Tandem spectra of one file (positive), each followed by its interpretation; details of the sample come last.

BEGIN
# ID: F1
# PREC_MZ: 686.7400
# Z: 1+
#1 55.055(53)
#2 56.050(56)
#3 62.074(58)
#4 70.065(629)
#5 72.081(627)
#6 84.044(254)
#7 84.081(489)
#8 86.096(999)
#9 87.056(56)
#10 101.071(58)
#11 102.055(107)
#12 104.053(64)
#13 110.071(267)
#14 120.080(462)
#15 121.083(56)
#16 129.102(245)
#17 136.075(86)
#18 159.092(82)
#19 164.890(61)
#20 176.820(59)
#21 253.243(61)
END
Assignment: Small ions: 159.092 C10H11N2+, 129.102 C6H13N2O+, 120.080 C8H10N+, 110.071 C5H8N3+, 102.055 C4H8NO2+, 101.071 C4H9N2O+, 87.056 C3H7N2O+, 86.096 C5H12N+, 84.081 C5H10N+, 84.044 C4H6NO+, 72.081 C4H10N+, 70.065 C4H8N+, 56.050 C3H6N+, 55.055 C4H7+. Eluted at 337 s.

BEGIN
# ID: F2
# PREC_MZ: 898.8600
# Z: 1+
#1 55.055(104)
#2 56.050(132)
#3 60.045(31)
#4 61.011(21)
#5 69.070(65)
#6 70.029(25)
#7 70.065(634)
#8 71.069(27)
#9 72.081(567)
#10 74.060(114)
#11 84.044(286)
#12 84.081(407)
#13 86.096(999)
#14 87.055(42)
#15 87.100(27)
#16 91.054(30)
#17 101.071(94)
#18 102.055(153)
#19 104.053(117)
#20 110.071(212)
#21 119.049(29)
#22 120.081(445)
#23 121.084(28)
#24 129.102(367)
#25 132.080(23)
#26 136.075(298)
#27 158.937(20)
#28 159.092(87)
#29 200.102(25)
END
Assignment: Small ions: 159.092 C10H11N2+, 129.102 C6H13N2O+, 120.081 C8H10N+, 110.071 C5H8N3+, 102.055 C4H8NO2+, 101.071 C4H9N2O+, 86.096 C5H12N+, 84.081 C5H10N+, 84.044 C4H6NO+, 74.060 C3H8NO+, 72.081 C4H10N+, 70.065 C4H8N+, 69.070 C5H9+, 56.050 C3H6N+, 55.055 C4H7+. Eluted at 344 s.

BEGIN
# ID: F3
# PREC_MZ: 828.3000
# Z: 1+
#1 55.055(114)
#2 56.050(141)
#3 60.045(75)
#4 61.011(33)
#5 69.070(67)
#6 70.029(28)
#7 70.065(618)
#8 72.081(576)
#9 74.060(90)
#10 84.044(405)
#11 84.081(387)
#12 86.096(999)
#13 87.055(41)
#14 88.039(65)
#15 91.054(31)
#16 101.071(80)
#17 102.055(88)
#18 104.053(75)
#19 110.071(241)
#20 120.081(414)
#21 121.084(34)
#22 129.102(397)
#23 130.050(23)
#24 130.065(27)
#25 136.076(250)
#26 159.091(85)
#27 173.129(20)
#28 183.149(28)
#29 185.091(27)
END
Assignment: Small ions: 159.091 C10H11N2+, 136.076 C8H10NO+, 120.081 C8H10N+, 110.071 C5H8N3+, 102.055 C4H8NO2+, 101.071 C4H9N2O+, 88.039 C3H6NO2+, 86.096 C5H12N+, 84.081 C5H10N+, 84.044 C4H6NO+, 74.060 C3H8NO+, 72.081 C4H10N+, 70.065 C4H8N+, 69.070 C5H9+, 60.045 C2H6NO+, 56.050 C3H6N+, 55.055 C4H7+. Eluted at 344 s.

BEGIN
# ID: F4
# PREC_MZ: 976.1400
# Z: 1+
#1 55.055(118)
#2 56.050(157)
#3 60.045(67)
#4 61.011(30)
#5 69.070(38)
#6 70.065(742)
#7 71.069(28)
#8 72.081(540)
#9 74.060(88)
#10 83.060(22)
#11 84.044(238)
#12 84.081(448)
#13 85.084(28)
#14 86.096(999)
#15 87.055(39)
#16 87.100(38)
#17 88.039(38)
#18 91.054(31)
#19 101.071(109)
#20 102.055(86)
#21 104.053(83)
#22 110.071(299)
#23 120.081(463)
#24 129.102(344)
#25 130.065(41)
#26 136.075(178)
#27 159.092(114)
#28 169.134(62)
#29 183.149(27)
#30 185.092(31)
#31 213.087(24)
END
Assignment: Small ions: 169.134 C9H17N2O+, 159.092 C10H11N2+, 129.102 C6H13N2O+, 120.081 C8H10N+, 110.071 C5H8N3+, 102.055 C4H8NO2+, 101.071 C4H9N2O+, 86.096 C5H12N+, 84.081 C5H10N+, 84.044 C4H6NO+, 74.060 C3H8NO+, 72.081 C4H10N+, 70.065 C4H8N+, 60.045 C2H6NO+, 56.050 C3H6N+, 55.055 C4H7+. Eluted at 345 s.

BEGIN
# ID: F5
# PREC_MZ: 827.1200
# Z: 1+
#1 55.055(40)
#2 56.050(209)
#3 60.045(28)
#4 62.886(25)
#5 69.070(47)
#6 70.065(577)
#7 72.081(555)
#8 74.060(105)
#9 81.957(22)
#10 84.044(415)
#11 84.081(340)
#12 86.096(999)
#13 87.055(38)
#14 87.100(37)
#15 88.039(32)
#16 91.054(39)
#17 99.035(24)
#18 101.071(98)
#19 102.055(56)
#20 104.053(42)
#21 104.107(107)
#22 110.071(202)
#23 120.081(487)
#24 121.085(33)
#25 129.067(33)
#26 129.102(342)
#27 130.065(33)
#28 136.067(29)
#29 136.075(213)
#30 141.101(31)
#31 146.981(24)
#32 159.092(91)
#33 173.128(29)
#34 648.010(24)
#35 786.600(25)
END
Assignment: Small ions: 159.092 C10H11N2+, 129.102 C6H13N2O+, 120.081 C8H10N+, 110.071 C5H8N3+, 104.107 C5H14NO+, 102.055 C4H8NO2+, 101.071 C4H9N2O+, 86.096 C5H12N+, 84.081 C5H10N+, 84.044 C4H6NO+, 74.060 C3H8NO+, 72.081 C4H10N+, 70.065 C4H8N+, 56.050 C3H6N+. Eluted at 354 s.

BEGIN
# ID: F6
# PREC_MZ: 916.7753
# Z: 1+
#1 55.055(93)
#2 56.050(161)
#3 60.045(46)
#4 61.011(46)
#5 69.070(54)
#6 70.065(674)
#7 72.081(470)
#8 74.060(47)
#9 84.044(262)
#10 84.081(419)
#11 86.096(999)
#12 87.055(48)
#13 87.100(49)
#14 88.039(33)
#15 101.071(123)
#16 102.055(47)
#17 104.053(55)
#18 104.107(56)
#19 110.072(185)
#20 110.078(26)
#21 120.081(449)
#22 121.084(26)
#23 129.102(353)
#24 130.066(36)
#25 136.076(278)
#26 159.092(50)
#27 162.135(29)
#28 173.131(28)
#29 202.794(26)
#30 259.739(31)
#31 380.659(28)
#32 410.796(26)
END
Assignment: Small ions: 136.076 C8H10NO+, 129.102 C6H13N2O+, 120.081 C8H10N+, 104.107 C5H14NO+, 101.071 C4H9N2O+, 86.096 C5H12N+, 84.081 C5H10N+, 84.044 C4H6NO+, 72.081 C4H10N+, 70.065 C4H8N+, 69.070 C5H9+, 56.050 C3H6N+, 55.055 C4H7+. Eluted at 354 s.

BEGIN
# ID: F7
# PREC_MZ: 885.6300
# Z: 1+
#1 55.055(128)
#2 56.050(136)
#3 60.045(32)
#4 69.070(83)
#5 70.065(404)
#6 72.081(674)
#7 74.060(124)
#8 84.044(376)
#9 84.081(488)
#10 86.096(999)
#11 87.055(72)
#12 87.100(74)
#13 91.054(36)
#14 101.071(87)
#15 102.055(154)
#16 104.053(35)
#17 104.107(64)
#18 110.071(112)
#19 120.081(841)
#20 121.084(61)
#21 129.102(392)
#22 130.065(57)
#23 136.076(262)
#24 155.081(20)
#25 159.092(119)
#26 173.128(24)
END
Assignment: Small ions: 159.092 C10H11N2+, 136.076 C8H10NO+, 130.065 C9H8N+, 129.102 C6H13N2O+, 120.081 C8H10N+, 110.071 C5H8N3+, 104.107 C5H14NO+, 102.055 C4H8NO2+, 101.071 C4H9N2O+, 87.055 C3H7N2O+, 86.096 C5H12N+, 84.081 C5H10N+, 84.044 C4H6NO+, 74.060 C3H8NO+, 72.081 C4H10N+, 70.065 C4H8N+, 69.070 C5H9+, 56.050 C3H6N+, 55.055 C4H7+. Eluted at 355 s.

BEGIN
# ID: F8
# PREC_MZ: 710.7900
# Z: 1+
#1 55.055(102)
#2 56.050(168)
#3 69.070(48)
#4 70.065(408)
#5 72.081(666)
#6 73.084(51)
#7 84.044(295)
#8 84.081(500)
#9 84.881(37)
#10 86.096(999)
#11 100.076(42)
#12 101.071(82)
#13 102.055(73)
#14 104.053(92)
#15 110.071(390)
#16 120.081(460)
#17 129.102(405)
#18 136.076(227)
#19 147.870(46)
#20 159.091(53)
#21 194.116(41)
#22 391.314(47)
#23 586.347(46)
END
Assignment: Small ions: 159.091 C10H11N2+, 136.076 C8H10NO+, 129.102 C6H13N2O+, 120.081 C8H10N+, 110.071 C5H8N3+, 102.055 C4H8NO2+, 101.071 C4H9N2O+, 86.096 C5H12N+, 84.081 C5H10N+, 84.044 C4H6NO+, 72.081 C4H10N+, 70.065 C4H8N+, 56.050 C3H6N+, 55.055 C4H7+. Eluted at 365 s.

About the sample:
Organism or sample type: Mus musculus
Mass spectrometer: Q Exactive
This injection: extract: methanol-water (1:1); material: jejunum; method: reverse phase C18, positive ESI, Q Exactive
Project: ABX 3D Mouse Plates 1-16
Accession: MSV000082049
